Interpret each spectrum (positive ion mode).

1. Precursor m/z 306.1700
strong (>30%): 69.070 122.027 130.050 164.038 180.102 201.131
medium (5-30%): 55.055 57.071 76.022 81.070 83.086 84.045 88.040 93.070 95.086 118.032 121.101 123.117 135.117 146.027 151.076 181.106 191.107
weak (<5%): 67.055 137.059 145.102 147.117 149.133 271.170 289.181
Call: Low-mass fragments fit 135.117 C10H15+, 130.050 C5H8NO3+, 123.117 C9H15+, 121.101 C9H13+, 95.086 C7H11+, 93.070 C7H9+, 88.040 C3H6NO2+, 84.045 C4H6NO+, 83.086 C6H11+, 81.070 C6H9+, 69.070 C5H9+, 57.071 C4H9+, 55.055 C4H7+. Formula: undetermined. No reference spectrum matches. Retention 222 s.

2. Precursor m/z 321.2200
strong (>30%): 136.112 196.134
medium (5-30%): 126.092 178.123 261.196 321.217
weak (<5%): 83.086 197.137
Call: Ion formula probably C18H29N2O3+. (p = 0.81). Retention 223 s.
Peaks:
  83.086 C6H11+
  126.092 C7H12NO+
  136.112 C9H14N+
  178.123 C11H16NO+
  196.134 C11H18NO2+
  261.196 C16H25N2O+
  321.217 precursor

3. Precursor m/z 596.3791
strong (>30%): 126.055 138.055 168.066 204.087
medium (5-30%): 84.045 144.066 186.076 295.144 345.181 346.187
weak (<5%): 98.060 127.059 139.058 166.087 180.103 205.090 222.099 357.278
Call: Tentatively CC(=O)NC1C(OC2CC3C4CCC(C(C)CCC(=O)O)C4(C)CCC3C3(C)CCC(O)CC23)OC(CO)C(O)C1O or a related isomer (C32H53NO9, [M+H]+). (p = 0.52). Retention 223 s.
Structure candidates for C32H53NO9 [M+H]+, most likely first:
  CC(=O)NC1C(OC2CC3C4CCC(C(C)CCC(=O)O)C4(C)CCC3C3(C)CCC(O)CC23)OC(CO)C(O)C1O 11%
  CC(=O)NC1C(OC2CCC3(C)C(C2)CC(O)C2C3CCC3(C)C(C(C)CCC(=O)O)CCC23)OC(CO)C(O)C1O 8%
  CC(=O)NC1C(OC2CC3CC(O)CCC3(C)C3CCC4(C)C(C(C)CCC(=O)O)CCC4C23)OC(CO)C(O)C1O 5%
  CC(=O)NC1C(OC2CCC3(C)C(CCC4C3CC(O)C3(C)C(C(C)CCC(=O)O)CCC43)C2)OC(CO)C(O)C1O 5%
  CC(=O)NC1C(OC2CCC3(C)C(C2)C(O)CC2C4CCC(C(C)CCC(=O)O)C4(C)CCC23)OC(CO)C(O)C1O 4%
  something else 67%
Peaks:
  84.045 C4H6NO+
  126.055 C6H8NO2+
  138.055 C7H8NO2+
  144.066 C6H10NO3+
  168.066 C8H10NO3+
  186.076 C8H12NO4+
  204.087 C8H14NO5+
  295.144 C15H21NO5+•
  346.187 C16H28NO7+

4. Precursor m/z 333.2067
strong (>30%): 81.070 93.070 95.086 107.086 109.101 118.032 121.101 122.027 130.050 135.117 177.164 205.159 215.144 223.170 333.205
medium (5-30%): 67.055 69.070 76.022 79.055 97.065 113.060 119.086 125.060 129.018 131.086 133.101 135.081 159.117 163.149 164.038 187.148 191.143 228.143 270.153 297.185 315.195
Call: Composition C20H29O4+; not identified further. (p = 0.96). Retention 224 s.
Peaks:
  67.055 C5H7+
  69.070 C5H9+
  79.055 C6H7+
  81.070 C6H9+
  93.070 C7H9+
  95.086 C7H11+
  97.065 C6H9O+
  107.086 C8H11+
  109.101 C8H13+
  113.060 C6H9O2+
  119.086 C9H11+
  121.101 C9H13+
  125.060 C7H9O2+
  129.018 C5H5O4+
  131.086 C10H11+
  133.101 C10H13+
  135.081 C9H11O+
  135.117 C10H15+
  159.117 C12H15+
  163.149 C12H19+
  177.164 C13H21+
  187.148 C14H19+
  191.143 C13H19O+
  205.159 C14H21O+
  215.144 C15H19O+
  223.170 C14H23O2+
  297.185 C20H25O2+
  315.195 C20H27O3+
  333.205 precursor

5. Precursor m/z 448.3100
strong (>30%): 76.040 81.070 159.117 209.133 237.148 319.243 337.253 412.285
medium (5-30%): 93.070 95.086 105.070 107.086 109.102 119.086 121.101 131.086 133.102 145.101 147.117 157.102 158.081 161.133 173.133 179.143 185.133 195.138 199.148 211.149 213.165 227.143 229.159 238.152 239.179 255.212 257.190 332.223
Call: Tentatively glycocholic acid, CC(CCC(=O)NCC(=O)O)C1CCC2C3C(O)CC4CC(O)CCC4(C)C3CC(O)C12C (C26H43NO6, [M+H-H2O]+). (p = 0.60). Retention 225 s.
Structure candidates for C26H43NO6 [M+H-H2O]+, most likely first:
  glycocholic acid, CC(CCC(=O)NCC(=O)O)C1CCC2C3C(O)CC4CC(O)CCC4(C)C3CC(O)C12C 60%
  CC(CCC(=O)NCC(=O)O)C1CCC2C3(O)CCC4CC(O)CCC4(C)C3CC(O)C12C 5%
  something else 35%
Peaks:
  76.040 C2H6NO2+
  81.070 C6H9+
  93.070 C7H9+
  95.086 C7H11+
  105.070 C8H9+
  107.086 C8H11+
  109.102 C8H13+
  119.086 C9H11+
  121.101 C9H13+
  131.086 C10H11+
  133.102 C10H13+
  145.101 C11H13+
  147.117 C11H15+
  157.102 C12H13+
  158.081 C7H12NO3+
  159.117 C12H15+
  161.133 C12H17+
  173.133 C13H17+
  179.143 C12H19O+
  185.133 C14H17+
  195.138 C12H19O2+
  199.148 C15H19+
  209.133 C16H17+
  211.149 C16H19+
  213.165 C16H21+
  227.143 C16H19O+
  229.159 C16H21O+
  237.148 C14H21O3+
  239.179 C18H23+
  255.212 C19H27+
  257.190 C18H25O+
  319.243 C24H31+
  332.223 C20H30NO3+
  337.253 C24H33O+
  412.285 C26H38NO3+

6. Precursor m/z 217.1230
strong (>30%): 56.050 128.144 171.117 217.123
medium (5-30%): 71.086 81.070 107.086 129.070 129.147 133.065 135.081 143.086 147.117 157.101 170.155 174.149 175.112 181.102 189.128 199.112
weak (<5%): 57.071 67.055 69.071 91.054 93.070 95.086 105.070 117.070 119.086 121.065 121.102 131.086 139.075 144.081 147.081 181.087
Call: Composition C14H17O2+; not identified further. Retention 226 s.

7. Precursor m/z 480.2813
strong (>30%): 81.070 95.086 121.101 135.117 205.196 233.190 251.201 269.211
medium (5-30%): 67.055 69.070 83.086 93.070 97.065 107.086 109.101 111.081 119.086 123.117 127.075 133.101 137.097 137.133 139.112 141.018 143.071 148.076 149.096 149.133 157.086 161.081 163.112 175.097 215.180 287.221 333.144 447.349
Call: Likely formula C22H38O10 ([M+NH4]+, ion C22H42NO10+). (p = 0.73). Retention 226 s.
Peaks:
  67.055 C5H7+
  69.070 C5H9+
  81.070 C6H9+
  83.086 C6H11+
  93.070 C7H9+
  95.086 C7H11+
  97.065 C6H9O+
  107.086 C8H11+
  109.101 C8H13+
  111.081 C7H11O+
  119.086 C9H11+
  121.101 C9H13+
  123.117 C9H15+
  127.075 C7H11O2+
  133.101 C10H13+
  135.117 C10H15+
  137.097 C9H13O+
  137.133 C10H17+
  139.112 C9H15O+
  141.018 C6H5O4+
  143.071 C7H11O3+
  149.096 C10H13O+
  149.133 C11H17+
  157.086 C8H13O3+
  161.081 C7H13O4+
  163.112 C11H15O+
  175.097 C8H15O4+
  205.196 C15H25+
  215.180 C16H23+
  233.190 C16H25O+
  251.201 C16H27O2+
  269.211 C16H29O3+
  287.221 C16H31O4+

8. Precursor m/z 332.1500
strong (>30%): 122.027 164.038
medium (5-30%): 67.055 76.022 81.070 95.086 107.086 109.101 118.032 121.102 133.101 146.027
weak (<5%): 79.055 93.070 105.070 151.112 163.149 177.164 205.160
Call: Low-mass fragments fit 133.101 C10H13+, 121.102 C9H13+, 109.101 C8H13+, 107.086 C8H11+, 95.086 C7H11+, 81.070 C6H9+, 67.055 C5H7+. Formula: undetermined. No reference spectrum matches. Retention 227 s.

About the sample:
Organism or sample type: Homo sapiens
Instrument: Q Exactive
Extract: methanol
Material: urine
Clinical group: healthy
Method: C18 positive ESI, Q Exactive
Dataset: Amerindians UrbanizationGradient
